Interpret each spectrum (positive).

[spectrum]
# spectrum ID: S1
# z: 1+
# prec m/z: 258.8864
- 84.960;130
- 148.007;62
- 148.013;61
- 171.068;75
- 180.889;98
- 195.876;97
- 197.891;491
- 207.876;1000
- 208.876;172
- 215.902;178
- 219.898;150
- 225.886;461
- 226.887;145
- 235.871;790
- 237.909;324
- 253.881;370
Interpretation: Likely inorganic or metal-containing ion. Observed at 8.6 min.

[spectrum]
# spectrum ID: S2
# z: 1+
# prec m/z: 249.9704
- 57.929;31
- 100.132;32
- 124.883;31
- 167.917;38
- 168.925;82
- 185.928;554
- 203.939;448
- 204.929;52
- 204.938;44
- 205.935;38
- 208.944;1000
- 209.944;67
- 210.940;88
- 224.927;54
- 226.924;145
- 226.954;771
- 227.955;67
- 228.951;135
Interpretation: Likely inorganic or metal-containing ion. Observed at 8.6 min.

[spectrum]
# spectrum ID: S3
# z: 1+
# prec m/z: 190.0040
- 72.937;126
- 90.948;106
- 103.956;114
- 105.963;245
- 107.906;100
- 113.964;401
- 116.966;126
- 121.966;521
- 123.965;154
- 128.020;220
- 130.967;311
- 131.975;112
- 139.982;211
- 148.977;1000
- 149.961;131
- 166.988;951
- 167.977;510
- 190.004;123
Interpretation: Likely inorganic or metal-containing ion. Observed at 8.6 min.

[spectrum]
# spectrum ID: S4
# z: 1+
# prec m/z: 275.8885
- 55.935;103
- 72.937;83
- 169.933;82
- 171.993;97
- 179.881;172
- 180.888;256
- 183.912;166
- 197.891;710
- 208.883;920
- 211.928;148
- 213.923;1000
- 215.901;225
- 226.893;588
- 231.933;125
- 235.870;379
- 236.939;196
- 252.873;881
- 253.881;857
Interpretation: Likely inorganic or metal-containing ion. Observed at 8.7 min.

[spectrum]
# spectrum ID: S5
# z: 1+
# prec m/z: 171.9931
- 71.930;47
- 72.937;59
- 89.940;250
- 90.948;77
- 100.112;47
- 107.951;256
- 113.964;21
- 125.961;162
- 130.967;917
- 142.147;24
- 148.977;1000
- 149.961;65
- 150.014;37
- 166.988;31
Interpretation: Likely inorganic or metal-containing ion. Observed at 8.7 min.

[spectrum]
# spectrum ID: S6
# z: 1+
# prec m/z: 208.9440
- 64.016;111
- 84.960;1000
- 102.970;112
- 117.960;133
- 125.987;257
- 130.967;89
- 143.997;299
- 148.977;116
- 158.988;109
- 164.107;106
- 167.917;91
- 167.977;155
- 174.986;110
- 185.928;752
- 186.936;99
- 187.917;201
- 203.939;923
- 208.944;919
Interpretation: Likely inorganic or metal-containing ion. Observed at 8.7 min.

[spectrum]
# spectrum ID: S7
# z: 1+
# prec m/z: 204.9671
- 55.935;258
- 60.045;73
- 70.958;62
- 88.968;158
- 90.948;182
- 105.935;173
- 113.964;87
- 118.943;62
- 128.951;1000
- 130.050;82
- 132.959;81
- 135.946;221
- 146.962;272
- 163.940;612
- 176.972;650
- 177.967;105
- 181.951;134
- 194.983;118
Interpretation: Likely inorganic or metal-containing ion. Observed at 8.7 min.

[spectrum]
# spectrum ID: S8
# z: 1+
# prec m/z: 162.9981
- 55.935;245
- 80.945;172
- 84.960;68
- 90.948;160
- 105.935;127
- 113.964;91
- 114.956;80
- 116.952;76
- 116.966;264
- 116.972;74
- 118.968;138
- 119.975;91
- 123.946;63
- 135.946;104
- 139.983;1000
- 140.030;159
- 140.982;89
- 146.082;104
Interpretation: Likely inorganic or metal-containing ion. Observed at 8.7 min.

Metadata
Organism: Homo sapiens
MS platform: Q Exactive
Study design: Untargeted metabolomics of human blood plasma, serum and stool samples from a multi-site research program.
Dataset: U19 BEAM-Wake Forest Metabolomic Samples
Keywords: Serum, Plasma, Fecal
